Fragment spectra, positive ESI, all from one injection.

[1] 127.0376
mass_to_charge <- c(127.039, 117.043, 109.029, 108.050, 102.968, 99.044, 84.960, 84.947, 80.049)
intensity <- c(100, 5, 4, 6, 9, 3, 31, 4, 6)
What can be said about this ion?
Likely inorganic or metal-containing ion. A better scan would help confirm this. It comes off at 1.6 min.

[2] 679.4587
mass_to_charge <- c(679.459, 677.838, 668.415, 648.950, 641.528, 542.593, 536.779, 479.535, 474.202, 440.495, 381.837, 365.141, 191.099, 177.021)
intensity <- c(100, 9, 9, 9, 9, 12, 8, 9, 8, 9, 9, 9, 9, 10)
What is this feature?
Best ion formula, uncertain: C33H68NaO12+. This ion alone may not settle the call. It comes off at 5.1 min.

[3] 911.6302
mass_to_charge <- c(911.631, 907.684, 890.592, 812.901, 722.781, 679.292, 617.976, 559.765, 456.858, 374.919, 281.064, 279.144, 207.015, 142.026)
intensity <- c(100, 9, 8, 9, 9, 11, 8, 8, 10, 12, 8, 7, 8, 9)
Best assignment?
Best ion formula, uncertain: C45H92NaO16+. This ion alone may not settle the call. It comes off at 6.2 min.

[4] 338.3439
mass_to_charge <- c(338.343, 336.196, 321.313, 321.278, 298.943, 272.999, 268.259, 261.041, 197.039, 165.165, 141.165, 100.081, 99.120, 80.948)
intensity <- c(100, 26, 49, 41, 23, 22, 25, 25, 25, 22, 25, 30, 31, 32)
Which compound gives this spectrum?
Best ion formula, uncertain: C22H44NO+. A better scan would help confirm this. It comes off at 7.0 min.

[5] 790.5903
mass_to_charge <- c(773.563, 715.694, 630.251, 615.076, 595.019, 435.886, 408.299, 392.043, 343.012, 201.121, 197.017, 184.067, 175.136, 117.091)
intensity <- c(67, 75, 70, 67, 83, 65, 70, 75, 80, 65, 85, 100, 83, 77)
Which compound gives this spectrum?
Best ion formula, uncertain: C39H84NO14+. This ion alone may not settle the call. Some main peaks are unassigned, so the spectrum may be mixed. It comes off at 5.7 min.

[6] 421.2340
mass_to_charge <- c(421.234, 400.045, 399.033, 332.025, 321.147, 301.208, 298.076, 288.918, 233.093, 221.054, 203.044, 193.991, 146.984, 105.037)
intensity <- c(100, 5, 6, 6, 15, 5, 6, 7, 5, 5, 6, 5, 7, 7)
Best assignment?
Best ion formula, uncertain: C18H39NaO7P+. It comes off at 6.0 min.

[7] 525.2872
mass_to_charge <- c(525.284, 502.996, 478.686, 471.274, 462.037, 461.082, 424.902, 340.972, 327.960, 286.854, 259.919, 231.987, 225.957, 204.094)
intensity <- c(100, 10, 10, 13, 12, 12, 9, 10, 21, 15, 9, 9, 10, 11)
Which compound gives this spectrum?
Best ion formula, uncertain: C22H46NaO12+. This ion alone may not settle the call. It comes off at 2.7 min.

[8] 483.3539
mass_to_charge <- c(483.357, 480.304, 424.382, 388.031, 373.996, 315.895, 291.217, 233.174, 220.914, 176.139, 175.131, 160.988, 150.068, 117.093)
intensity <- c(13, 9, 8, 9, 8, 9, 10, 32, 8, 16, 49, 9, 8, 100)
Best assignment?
The ion is C24H51O9+. It comes off at 4.3 min.

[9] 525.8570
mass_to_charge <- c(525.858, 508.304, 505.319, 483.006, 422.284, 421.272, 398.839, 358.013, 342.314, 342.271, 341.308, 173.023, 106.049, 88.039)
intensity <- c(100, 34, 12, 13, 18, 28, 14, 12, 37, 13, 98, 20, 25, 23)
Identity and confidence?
No confident match or formula. It comes off at 6.7 min.

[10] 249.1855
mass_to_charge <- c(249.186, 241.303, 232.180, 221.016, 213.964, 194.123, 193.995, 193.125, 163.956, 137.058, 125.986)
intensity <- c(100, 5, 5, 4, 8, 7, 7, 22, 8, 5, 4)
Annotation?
Best ion formula, uncertain: C16H25O2+. A better scan would help confirm this. It comes off at 5.8 min.

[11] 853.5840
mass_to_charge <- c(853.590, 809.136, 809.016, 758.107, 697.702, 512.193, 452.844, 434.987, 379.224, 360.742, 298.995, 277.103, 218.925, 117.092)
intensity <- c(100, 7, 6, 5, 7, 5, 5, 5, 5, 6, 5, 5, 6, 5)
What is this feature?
Best ion formula, uncertain: C42H86NaO15+. This ion alone may not settle the call. It comes off at 5.9 min.

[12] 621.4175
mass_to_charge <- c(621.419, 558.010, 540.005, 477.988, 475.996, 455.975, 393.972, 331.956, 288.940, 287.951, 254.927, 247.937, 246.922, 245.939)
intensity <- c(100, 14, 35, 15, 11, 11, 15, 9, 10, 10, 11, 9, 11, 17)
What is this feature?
The ion is C30H62NaO11+. This ion alone may not settle the call. Some main peaks are unassigned, so the spectrum may be mixed. It comes off at 4.8 min.

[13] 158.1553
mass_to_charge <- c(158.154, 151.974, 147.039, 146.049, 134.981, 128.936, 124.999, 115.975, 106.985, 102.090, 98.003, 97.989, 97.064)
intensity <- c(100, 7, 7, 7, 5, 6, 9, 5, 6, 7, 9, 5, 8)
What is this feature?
Best ion formula, uncertain: C9H20NO+. A better scan would help confirm this. It comes off at 4.2 min.

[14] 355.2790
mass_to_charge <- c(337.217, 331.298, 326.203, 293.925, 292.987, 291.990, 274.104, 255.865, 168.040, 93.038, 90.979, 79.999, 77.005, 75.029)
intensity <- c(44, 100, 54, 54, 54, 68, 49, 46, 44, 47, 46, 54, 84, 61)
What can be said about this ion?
Best ion formula, uncertain: C19H40NaO4+. This ion alone may not settle the call. It comes off at 6.5 min.

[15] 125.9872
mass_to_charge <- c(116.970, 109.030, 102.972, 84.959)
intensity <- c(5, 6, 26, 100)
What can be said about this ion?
Likely inorganic or metal-containing ion. It comes off at 2.3 min.

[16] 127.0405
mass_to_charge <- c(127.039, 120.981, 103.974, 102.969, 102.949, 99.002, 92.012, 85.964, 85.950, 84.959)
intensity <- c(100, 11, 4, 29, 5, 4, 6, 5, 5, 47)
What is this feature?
Likely inorganic or metal-containing ion. It comes off at 1.6 min.

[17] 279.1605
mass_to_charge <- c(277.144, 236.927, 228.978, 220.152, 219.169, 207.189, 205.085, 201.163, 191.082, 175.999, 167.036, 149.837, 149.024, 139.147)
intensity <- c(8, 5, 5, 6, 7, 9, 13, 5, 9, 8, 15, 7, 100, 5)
ann <- c(NA, NA, NA, NA, NA, NA, "C12H13O3+", "C15H21+", NA, NA, NA, NA, "C8H5O3+", "C10H19+")
Annotation?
Likely formula C16H22O4 ([M+H]+, ion C16H23O4+). It comes off at 6.1 min.
Candidates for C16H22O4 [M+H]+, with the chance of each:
  Dibutyl phthalate, CCCCOC(=O)c1ccccc1C(=O)OCCCC, p=11%
  Diisobutyl phthalate, CC(C)COC(=O)c1ccccc1C(=O)OCC(C)C, p=4%
  not listed, p=85%

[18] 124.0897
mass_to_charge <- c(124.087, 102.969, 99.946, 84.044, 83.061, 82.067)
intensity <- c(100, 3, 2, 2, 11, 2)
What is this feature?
No annotation. It comes off at 6.9 min.

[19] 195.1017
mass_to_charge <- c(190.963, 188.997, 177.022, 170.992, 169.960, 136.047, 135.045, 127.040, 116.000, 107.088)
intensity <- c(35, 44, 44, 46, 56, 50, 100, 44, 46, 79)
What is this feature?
Best ion formula, uncertain: C11H15O3+. It comes off at 4.3 min.

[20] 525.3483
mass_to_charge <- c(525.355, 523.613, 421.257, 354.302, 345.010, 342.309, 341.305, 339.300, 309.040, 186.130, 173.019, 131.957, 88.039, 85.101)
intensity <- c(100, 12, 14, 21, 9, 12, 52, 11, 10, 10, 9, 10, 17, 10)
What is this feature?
Unassigned. It comes off at 6.7 min.

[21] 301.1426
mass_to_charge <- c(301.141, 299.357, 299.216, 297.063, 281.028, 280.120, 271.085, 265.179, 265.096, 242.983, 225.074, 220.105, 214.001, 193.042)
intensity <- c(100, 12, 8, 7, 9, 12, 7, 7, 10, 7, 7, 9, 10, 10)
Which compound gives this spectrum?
Best ion formula, uncertain: C16H22NaO4+. A better scan would help confirm this. It comes off at 6.1 min.

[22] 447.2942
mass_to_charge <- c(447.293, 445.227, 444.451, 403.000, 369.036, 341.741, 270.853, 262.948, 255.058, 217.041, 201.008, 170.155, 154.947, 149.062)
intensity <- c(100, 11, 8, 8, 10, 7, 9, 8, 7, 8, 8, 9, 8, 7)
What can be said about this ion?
Best ion formula, uncertain: C21H44NaO8+. This ion alone may not settle the call. It comes off at 3.9 min.

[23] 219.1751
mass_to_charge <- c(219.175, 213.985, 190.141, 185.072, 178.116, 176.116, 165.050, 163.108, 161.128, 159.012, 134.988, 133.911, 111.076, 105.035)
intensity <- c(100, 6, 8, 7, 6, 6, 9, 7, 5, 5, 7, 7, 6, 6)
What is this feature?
Best ion formula, uncertain: C15H23O+. A better scan would help confirm this. It comes off at 5.9 min.

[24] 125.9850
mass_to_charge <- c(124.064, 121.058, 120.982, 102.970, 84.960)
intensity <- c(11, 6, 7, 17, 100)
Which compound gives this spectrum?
Reads as calcium adduct ion (CaC3H4NO2+). It comes off at 2.8 min.

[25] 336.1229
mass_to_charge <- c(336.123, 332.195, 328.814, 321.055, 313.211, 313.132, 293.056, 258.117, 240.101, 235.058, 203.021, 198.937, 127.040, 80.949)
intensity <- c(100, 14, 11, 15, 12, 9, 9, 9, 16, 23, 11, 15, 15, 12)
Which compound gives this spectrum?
Best ion formula, uncertain: C18H19NNaO4+. This ion alone may not settle the call. It comes off at 4.9 min.

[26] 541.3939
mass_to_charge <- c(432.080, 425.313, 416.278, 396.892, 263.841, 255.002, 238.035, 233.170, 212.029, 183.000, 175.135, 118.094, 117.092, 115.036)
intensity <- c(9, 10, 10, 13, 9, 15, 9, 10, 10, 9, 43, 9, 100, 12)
ann <- c(NA, "C21H45O8+", NA, NA, NA, NA, NA, NA, NA, NA, NA, NA, "C6H13O2+", NA)
Which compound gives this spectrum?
[M+H]+ of C27H56O10, probably PPG (9), CC(O)COC(C)COC(C)COC(C)COC(C)COC(C)COC(C)COC(C)COC(C)CO. It comes off at 4.6 min.
Candidates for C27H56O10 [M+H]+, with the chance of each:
  PPG (9), CC(O)COC(C)COC(C)COC(C)COC(C)COC(C)COC(C)COC(C)COC(C)CO, p=85%
  not listed, p=15%

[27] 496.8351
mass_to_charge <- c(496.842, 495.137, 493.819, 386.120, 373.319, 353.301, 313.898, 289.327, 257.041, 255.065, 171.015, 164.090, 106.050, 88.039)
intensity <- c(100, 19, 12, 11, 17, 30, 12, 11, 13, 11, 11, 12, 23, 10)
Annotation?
Unassigned. It comes off at 6.4 min.

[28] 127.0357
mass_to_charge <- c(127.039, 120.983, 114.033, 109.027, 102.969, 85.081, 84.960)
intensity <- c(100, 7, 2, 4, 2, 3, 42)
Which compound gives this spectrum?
Likely inorganic or metal-containing ion. It comes off at 1.8 min.

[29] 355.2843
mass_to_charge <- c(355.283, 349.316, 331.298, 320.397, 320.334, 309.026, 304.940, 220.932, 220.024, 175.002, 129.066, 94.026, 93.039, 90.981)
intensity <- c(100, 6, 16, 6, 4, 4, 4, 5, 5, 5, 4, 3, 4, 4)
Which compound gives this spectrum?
Best ion formula, uncertain: C21H39O4+. A better scan would help confirm this. It comes off at 6.5 min.

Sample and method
Instrument: impact
Sample: method: C18 reverse phase, ESI positive, Maxis Impact HD; run type: blank
Project: Malawi Legume Study
MassIVE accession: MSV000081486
